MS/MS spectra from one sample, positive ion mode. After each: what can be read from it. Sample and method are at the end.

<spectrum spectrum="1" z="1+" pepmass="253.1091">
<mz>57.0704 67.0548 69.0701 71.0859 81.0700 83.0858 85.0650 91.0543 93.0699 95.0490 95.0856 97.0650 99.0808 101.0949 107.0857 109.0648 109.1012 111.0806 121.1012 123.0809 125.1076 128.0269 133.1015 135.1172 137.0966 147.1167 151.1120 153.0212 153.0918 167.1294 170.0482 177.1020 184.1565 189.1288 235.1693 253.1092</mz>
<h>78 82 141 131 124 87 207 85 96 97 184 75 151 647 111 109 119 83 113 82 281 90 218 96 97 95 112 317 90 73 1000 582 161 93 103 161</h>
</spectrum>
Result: Small ions: 151.1120 C10H15O+, 147.1167 C11H15+, 137.0966 C9H13O+, 135.1172 C10H15+, 133.1015 C10H13+, 125.1076 C7H13N2+, 123.0809 C8H11O+, 121.1012 C9H13+, 111.0806 C7H11O+, 109.1012 C8H13+, 109.0648 C7H9O+, 107.0857 C8H11+, 99.0808 C6H11O+, 97.0650 C6H9O+, 95.0856 C7H11+, 95.0490 C6H7O+, 93.0699 C7H9+, 91.0543 C7H7+, 85.0650 C5H9O+, 83.0858 C6H11+, 81.0700 C6H9+, 71.0859 C5H11+, 69.0701 C5H9+, 67.0548 C5H7+, 57.0704 C4H9+. Formula candidates: C14H13N4O+ (89% of fragment height). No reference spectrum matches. Eluted at 281 s.

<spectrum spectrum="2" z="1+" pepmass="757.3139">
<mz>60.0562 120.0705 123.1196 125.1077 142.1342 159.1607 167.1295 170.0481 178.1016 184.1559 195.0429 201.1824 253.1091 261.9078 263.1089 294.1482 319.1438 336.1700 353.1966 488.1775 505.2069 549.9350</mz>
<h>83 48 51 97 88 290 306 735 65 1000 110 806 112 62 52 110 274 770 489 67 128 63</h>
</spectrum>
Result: Small ions: 167.1295 C8H15N4+, 159.1607 C7H19N4+, 142.1342 C7H16N3+, 125.1077 C7H13N2+. No formula scored well. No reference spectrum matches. Eluted at 213 s.

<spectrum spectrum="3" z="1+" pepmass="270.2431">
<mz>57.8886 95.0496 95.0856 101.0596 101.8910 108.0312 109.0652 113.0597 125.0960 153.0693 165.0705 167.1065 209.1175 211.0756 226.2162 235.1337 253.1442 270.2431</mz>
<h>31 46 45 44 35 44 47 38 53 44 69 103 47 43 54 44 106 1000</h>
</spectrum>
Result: C16H32NO2+; most likely C16H31NO2 as [M+H]+. No structure assigned. Eluted at 240 s.

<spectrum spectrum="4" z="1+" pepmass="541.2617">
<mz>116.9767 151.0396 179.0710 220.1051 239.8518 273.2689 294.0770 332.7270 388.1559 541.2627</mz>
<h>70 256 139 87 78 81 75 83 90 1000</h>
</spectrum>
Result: Tentative composition C22H46KO12+. Another ion of the same compound would help confirm this. Eluted at 157 s.

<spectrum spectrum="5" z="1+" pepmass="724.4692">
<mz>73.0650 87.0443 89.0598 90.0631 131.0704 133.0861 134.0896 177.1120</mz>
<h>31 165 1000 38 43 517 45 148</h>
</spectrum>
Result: Tentative composition C32H70NO16+. Estimated probability 0.59. Eluted at 172 s.
Ranked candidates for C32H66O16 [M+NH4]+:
OCCOCCOCCOCCOCCOCCOCCOCCCCOCCOCCOCCOCCOCCOCCOCCO (in silico): 11%
CCOCCOCCOCCOCCOCCOCCOCCOCCOCCOCCOCCOCCOCCOCCOCCO: 4%
not listed: 85%
Annotated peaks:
87.0443 = C4H7O2+
89.0598 = C4H9O2+
131.0704 = C6H11O3+
133.0861 = C6H13O3+
177.1120 = C8H17O4+

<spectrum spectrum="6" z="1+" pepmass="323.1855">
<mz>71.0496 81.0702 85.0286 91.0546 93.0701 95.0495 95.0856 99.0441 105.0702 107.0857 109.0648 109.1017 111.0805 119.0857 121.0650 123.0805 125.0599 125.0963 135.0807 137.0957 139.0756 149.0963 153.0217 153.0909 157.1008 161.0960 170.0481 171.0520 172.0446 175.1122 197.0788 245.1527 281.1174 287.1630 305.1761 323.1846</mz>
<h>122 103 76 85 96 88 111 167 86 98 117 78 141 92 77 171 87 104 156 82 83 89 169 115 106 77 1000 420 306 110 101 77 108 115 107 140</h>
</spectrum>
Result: Tentative composition C18H27O5+. Eluted at 228 s.

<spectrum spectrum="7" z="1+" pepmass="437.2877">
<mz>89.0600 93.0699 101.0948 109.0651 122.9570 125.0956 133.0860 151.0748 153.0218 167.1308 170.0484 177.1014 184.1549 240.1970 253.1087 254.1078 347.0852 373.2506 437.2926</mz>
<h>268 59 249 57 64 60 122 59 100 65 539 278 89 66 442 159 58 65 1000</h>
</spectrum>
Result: Small ions: 133.0860 C6H13O3+, 109.0651 C7H9O+, 93.0699 C7H9+, 89.0600 C4H9O2+. No formula scored well. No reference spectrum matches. Eluted at 216 s.

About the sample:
Source: Homo sapiens
MS platform: Q Exactive
Material: skin swab
Data set: Pharm vs Control Skin study
